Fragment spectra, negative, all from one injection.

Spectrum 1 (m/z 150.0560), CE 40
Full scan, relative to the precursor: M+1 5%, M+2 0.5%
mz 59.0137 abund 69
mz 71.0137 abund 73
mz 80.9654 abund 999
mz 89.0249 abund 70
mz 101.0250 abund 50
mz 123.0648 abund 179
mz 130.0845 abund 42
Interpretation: Composition C8H8NO2-; not identified further. This scan alone may not settle the call. Much of the strong signal is not assigned to this ion. tR 350 s.

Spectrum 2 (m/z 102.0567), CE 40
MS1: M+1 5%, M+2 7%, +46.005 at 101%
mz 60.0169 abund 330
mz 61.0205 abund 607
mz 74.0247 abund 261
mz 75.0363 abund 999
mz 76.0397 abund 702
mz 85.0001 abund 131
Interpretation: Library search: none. No confident formula. Neutral losses: C2H4 to 74.0247. Low-mass fragments fit 76.0397 C2H6NO2-, 74.0247 C2H4NO2-. tR 351 s.

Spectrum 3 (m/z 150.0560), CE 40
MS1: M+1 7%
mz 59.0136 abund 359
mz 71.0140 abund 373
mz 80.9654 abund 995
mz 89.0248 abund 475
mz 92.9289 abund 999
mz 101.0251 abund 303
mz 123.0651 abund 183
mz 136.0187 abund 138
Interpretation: Composition C8H8NO2-; not identified further. This scan alone may not settle the call. Much of the strong signal is not assigned to this ion. tR 362 s.

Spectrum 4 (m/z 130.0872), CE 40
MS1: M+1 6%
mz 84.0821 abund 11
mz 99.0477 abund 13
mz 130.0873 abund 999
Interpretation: Composition C6H12NO2-; not identified further. tR 379 s.

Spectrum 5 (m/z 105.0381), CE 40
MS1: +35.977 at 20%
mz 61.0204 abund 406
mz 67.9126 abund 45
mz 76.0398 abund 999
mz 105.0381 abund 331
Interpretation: Tentative composition C4H9OS-. Much of the strong signal is not assigned to this ion. tR 386 s.

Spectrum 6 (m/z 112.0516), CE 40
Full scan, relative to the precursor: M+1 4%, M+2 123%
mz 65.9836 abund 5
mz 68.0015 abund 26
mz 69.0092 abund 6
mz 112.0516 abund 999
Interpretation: Likely formula C4H7N3O ([M-H]-, ion C4H6N3O-). tR 393 s.
Fragment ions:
  112.0516: precursor
  69.0092: C2HN2O- (loss of C2H5N)
  68.0015: C2N2O-•

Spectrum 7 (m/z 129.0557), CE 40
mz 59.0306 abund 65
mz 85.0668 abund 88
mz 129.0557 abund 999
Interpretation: Tentative composition C6H9O3-. This scan alone may not settle the call. The spectrum may be mixed. tR 398 s.

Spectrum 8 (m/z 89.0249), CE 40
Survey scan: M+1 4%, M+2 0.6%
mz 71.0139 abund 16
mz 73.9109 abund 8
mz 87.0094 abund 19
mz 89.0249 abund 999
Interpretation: Likely formula C3H6O3 ([M-H]-, ion C3H5O3-). tR 399 s.

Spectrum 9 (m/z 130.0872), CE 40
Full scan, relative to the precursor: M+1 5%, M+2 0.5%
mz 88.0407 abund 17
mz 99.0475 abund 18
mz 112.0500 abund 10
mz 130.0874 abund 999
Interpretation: Composition C6H12NO2-; not identified further. tR 403 s.

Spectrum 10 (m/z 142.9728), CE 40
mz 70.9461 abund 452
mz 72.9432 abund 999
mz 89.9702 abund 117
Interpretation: Reads as inorganic or metal-containing ion. tR 406 s.

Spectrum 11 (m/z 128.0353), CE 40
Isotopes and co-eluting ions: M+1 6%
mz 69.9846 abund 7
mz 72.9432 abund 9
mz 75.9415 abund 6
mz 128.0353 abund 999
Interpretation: Composition C5H6NO3-; not identified further. tR 410 s.

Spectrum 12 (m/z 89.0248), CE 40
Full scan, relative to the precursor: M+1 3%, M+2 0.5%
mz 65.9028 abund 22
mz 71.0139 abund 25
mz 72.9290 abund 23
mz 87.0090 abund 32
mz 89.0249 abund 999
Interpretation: Tentative composition C3H5O3-. tR 411 s.

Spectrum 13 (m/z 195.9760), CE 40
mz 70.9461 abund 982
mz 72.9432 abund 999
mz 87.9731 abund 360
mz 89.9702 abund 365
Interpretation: Reads as inorganic or metal-containing ion. tR 416 s.

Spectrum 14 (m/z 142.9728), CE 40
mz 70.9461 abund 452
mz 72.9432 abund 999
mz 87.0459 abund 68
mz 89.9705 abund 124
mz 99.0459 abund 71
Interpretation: Reads as inorganic or metal-containing ion. tR 418 s.

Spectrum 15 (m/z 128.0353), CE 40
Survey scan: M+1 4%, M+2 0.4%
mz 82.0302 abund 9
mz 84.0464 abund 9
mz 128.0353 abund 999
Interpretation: Tentative composition C5H6NO3-. This scan alone may not settle the call. tR 421 s.
Fragment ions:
  128.0353: precursor
  84.0464: C4H6NO- (loss of CO2)
  82.0302: C4H4NO- (loss of CH2O2)

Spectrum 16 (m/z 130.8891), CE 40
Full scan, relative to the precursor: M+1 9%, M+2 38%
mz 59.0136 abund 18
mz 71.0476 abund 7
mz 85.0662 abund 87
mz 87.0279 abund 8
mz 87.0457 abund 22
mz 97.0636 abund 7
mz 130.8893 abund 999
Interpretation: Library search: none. No confident formula. tR 423 s.

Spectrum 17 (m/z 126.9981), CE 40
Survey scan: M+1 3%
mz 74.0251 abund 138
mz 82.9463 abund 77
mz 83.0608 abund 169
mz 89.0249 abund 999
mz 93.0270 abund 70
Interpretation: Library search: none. No confident formula. tR 436 s.

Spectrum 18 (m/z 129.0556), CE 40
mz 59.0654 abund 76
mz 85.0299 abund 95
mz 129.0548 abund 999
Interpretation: Likely formula C6H10O3 ([M-H]-, ion C6H9O3-). This scan alone may not settle the call. The spectrum may be mixed. tR 444 s.
Structure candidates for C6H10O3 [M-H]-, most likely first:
  2-Oxohexanoic acid, CCCCC(=O)C(=O)O, p=0.29
  4-hydroxy-2-methylidenepentanoic acid, C=C(CC(C)O)C(=O)O, p=0.05
  4-methyl-2-oxopentanoic acid, CC(C)CC(=O)C(=O)O, p=0.04
  other, p=0.62
Fragment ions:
  129.0548: precursor
  85.0299: C4H5O2- (loss of C2H4O)

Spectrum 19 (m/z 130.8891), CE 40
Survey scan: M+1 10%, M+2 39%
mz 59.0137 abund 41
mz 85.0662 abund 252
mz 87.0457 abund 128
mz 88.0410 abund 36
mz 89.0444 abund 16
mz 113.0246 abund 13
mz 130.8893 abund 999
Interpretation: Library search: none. No confident formula. tR 446 s.

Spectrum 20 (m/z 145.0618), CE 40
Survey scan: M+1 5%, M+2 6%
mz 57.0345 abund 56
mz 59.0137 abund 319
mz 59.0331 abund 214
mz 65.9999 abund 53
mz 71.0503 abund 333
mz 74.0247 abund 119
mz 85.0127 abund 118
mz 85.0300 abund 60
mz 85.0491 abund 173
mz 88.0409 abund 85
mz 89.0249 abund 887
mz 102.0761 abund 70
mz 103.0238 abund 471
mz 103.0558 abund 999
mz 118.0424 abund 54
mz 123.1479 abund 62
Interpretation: Likely formula C5H10N2O3 ([M-H]-, ion C5H9N2O3-). Much of the strong signal is not assigned to this ion. tR 449 s.

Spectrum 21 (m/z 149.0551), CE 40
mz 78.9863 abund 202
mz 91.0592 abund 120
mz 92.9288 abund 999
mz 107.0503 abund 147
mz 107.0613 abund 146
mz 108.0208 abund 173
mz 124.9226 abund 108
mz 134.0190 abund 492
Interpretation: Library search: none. No confident formula. tR 449 s.

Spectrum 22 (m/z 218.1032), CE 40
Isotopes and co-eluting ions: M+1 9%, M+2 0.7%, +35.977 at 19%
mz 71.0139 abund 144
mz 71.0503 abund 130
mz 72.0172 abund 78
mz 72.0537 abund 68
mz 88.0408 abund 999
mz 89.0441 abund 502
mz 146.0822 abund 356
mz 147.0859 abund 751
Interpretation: [M-H]- of C9H17NO5, probably pantothenic acid, CC(C)(CO)C(O)C(=O)NCCC(=O)O. Class: Organooxygen compounds. tR 454 s.
Structure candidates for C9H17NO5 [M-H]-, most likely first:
  pantothenic acid, CC(C)(CO)C(O)C(=O)NCCC(=O)O, p=0.72
  CC(C)(CO)C(O)C(=O)OCCC(N)=O, p=0.06
  3-[(2,5-dihydroxy-4-methylpentanoyl)amino]propanoic acid, CC(CO)CC(O)C(=O)NCCC(=O)O, p=0.03
  other, p=0.19
Fragment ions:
  146.0822: C6H12NO3- (*NC(=O)C(O)C(C)(C)CO)
  88.0408: C3H6NO2-
  71.0503: C4H7O- (*C(C)(C)CO)
  71.0139: C3H3O2-

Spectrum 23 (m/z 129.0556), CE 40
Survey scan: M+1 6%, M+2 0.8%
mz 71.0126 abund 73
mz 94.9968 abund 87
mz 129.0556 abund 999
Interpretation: Composition C6H9O3-; not identified further. This scan alone may not settle the call. tR 456 s.

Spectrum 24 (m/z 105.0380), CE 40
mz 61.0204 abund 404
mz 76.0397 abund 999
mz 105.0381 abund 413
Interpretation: Tentative composition C4H9OS-. Much of the strong signal is not assigned to this ion. tR 459 s.

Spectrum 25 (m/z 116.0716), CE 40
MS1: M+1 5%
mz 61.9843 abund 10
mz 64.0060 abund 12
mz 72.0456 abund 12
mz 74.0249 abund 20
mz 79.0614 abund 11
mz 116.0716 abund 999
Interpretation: Composition C5H10NO2-; not identified further. tR 459 s.

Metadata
Organism: Mus musculus
Acquired on: Thermo Q Exactive Orbitrap
Extract: 80% methanol
Genotype: wild type
Material: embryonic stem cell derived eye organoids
Treatment: none (no isotopic labeling)
Strain: Rx-GFP knock-in EB5 embryonic stem cell line
Sample: chromatography: HILIC; XBridge BEH Amide (100 x 3.0mm, 3.5um)
Data set: Natural abundance of isotopic metabolite detection in mouse eye orgnaoids.
Accession: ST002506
